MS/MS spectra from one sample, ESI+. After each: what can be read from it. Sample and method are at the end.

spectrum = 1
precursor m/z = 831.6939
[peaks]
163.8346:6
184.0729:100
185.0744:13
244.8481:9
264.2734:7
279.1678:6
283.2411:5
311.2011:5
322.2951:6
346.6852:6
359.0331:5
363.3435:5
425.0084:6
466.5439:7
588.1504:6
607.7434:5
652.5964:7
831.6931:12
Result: Tentatively the lipid SM 42:0;O4 (C47H97N2O8P, [M+H-H2O]+). (p = 0.57). Observed at 13.2 min.
Peak formulas, by exact mass: 831.6931 precursor; 311.2011 C21H27O2+; 283.2411 C21H31+; 184.0729 C5H15NO4P+

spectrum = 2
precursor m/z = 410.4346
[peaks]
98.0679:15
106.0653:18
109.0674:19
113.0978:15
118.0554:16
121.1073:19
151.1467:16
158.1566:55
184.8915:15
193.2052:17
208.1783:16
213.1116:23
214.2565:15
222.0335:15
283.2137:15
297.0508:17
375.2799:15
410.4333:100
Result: Fragments with one fitting formula: 106.0653 C7H8N+. Formula: undetermined. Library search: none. Observed at 13.0 min.

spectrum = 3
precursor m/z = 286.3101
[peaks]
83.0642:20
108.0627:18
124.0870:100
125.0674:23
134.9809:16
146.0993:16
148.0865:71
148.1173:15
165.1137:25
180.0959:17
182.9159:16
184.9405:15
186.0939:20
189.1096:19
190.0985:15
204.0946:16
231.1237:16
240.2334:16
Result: Formula: undetermined. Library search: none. Observed at 13.3 min.

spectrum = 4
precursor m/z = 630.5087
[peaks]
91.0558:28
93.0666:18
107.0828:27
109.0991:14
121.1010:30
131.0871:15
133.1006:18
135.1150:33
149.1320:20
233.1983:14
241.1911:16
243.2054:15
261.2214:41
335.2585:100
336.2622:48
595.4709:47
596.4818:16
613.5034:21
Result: Composition C39H68NO5+; not identified further. Observed at 11.8 min.

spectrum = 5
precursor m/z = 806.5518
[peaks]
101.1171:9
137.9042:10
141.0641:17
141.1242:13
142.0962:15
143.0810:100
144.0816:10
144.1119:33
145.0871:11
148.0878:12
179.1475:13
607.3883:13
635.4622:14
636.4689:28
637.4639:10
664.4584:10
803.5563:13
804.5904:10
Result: Fragments with one fitting formula: 143.0810 C6H11N2O2+. Formula: undetermined. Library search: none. Observed at 12.0 min.

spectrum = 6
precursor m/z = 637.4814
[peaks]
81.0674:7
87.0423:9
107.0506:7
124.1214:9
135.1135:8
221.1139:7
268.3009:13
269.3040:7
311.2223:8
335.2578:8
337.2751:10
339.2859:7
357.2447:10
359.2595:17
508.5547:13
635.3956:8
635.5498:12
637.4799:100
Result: Tentative composition C39H66NaO5+. Another ion of the same compound would help confirm this. Observed at 12.9 min.

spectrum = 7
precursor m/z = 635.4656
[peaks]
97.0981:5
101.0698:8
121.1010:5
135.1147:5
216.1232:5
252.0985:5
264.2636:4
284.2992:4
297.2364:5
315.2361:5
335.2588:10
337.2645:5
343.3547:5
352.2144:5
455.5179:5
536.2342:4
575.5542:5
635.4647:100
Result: Composition C39H64NaO5+; not identified further. Another ion of the same compound would help confirm this. Observed at 11.8 min.

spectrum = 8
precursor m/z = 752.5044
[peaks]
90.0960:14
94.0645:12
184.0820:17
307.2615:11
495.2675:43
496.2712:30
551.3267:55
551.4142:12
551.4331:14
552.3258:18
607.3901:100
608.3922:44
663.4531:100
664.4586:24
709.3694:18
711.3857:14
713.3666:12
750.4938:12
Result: Fragments with one fitting formula: 94.0645 C6H8N+. Candidate ion formulas, none certain: C36H76NNaO11P+ 0.09. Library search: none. Observed at 12.0 min.

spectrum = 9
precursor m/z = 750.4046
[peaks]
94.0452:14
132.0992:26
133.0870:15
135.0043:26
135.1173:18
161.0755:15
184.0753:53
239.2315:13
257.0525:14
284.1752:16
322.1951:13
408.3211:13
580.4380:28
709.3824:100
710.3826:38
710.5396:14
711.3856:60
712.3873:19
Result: Fragments with one fitting formula: 135.1173 C10H15+. Formula: undetermined. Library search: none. Observed at 11.4 min.

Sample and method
Source given for the study: Homo sapiens
MS platform: maXis
Study design: Co-cultures of cystic fibrosis sputum samples with fermented food samples were grown in the WinCF system. Designs include fermented foods alone, sputum alone, sputum with food, and fermented foods at varying pH.
Food sample: FF12
Material: fermented food
Study: CF Sputum vs. Food
Accession: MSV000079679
